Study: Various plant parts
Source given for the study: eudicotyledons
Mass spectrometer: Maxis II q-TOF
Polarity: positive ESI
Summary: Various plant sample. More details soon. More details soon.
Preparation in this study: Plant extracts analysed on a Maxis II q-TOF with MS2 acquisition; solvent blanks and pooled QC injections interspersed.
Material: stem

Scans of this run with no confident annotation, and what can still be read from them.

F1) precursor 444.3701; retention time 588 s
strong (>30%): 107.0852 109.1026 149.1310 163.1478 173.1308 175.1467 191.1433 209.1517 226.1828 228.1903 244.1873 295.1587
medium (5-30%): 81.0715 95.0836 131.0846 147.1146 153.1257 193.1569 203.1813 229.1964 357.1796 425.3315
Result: Low-mass fragments fit 109.1026 C8H13+, 81.0715 C6H9+. Formula: undetermined. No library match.

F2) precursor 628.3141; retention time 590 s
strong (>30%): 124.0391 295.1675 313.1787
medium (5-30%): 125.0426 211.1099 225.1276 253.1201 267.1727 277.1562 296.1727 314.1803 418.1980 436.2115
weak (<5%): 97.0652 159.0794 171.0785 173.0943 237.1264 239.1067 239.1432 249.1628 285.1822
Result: Candidate ion formulas, none certain: C34H46NO10+ (100% of fragment height). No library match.

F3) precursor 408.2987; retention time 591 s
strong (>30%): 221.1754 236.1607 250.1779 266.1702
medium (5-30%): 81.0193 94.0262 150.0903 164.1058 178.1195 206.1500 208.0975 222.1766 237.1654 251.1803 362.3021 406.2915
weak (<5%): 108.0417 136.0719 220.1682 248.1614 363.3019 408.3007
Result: Candidate ion formulas, none certain: C20H42NO7+ (80% of fragment height). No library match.

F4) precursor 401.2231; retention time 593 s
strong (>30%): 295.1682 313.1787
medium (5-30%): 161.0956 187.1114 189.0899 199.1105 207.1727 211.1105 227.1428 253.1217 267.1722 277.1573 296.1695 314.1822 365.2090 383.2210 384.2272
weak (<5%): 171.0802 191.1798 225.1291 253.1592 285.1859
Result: Candidate ion formulas, none certain: C22H35NaO3P+ (90% of fragment height); C24H34O3P+ (90% of fragment height). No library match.

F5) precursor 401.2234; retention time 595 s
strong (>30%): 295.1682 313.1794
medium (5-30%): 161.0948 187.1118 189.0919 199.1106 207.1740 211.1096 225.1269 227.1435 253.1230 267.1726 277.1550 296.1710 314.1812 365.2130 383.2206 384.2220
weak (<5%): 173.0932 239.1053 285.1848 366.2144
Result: Candidate ion formulas, none certain: C24H34O3P+ (94% of fragment height). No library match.

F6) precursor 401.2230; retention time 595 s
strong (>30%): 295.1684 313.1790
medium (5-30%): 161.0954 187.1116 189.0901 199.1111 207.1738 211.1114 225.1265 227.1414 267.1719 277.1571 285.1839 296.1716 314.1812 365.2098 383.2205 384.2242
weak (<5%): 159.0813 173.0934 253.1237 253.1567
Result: Candidate ion formulas, none certain: C24H34O3P+ (94% of fragment height). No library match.

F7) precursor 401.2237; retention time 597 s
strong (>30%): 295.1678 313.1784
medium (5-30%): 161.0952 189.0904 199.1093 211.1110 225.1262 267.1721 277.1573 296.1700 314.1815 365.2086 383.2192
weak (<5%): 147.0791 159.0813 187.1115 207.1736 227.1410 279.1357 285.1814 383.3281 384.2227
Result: Candidate ion formulas, none certain: C24H34O3P+ (91% of fragment height). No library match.

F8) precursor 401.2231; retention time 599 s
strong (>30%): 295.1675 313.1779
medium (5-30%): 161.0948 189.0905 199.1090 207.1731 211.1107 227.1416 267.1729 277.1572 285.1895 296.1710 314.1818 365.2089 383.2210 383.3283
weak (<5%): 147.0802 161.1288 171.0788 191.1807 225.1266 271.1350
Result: Candidate ion formulas, none certain: C24H34O3P+ (85% of fragment height). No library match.

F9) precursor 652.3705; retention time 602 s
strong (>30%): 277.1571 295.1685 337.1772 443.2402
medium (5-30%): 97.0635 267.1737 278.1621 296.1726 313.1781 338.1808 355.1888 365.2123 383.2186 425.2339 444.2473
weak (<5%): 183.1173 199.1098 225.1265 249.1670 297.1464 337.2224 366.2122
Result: C34H54NO11+; most likely C34H50O11 as [M+NH4]+. No structure assigned.
Fragment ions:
- 97.0635 C6H9O+
- 183.1173 C14H15+
- 225.1265 C16H17O+
- 249.1670 C12H25O5+
- 267.1737 C19H23O+
- 277.1571 C20H21O+
- 295.1685 C20H23O2+
- 297.1464 C19H21O3+
- 313.1781 C20H25O3+
- 337.1772 C22H25O3+
- 355.1888 C22H27O4+
- 365.2123 C17H33O8+
- 366.2122 C16H32NO8+
- 383.2186 C24H31O4+
- 425.2339 C19H37O10+
- 443.2402 C26H35O6+
- 444.2473 C18H38NO11+

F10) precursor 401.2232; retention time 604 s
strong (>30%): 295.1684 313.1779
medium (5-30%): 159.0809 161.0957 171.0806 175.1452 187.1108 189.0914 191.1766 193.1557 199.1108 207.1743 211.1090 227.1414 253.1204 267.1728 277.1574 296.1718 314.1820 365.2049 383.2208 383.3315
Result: Neutral losses: 2 H2O to 365.2049. Candidate ion formulas, none certain: C22H35NaO3P+ (91% of fragment height). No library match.

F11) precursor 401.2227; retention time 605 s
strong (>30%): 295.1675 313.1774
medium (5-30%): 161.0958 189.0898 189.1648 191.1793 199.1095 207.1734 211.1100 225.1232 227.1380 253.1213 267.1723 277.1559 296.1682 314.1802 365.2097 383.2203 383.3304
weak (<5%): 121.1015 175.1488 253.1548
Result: Candidate ion formulas, none certain: C22H35NaO3P+ (91% of fragment height). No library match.

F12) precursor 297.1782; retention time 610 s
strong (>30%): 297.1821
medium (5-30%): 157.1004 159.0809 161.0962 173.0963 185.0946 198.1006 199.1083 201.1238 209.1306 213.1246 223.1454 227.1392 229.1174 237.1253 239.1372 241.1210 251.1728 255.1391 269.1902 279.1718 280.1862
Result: Probably not a sample metabolite as such: calcium adduct ion, CaC18H27N+.

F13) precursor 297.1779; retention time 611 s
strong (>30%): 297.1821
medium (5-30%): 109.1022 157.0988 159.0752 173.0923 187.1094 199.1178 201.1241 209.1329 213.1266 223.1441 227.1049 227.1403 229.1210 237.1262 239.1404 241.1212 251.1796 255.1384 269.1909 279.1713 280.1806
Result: Probably not a sample metabolite as such: calcium adduct ion, CaC18H27N+.

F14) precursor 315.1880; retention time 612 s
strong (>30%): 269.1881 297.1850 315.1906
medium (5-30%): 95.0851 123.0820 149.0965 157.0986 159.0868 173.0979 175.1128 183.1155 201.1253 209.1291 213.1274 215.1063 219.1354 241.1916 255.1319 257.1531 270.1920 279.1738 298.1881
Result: Low-mass fragments fit 123.0820 C8H11O+. Formula: undetermined. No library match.

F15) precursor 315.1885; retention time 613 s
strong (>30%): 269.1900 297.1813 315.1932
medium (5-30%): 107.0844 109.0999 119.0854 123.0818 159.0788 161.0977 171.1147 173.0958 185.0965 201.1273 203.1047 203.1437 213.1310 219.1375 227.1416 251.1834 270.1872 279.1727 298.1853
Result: Low-mass fragments fit 123.0818 C8H11O+. Formula: undetermined. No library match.
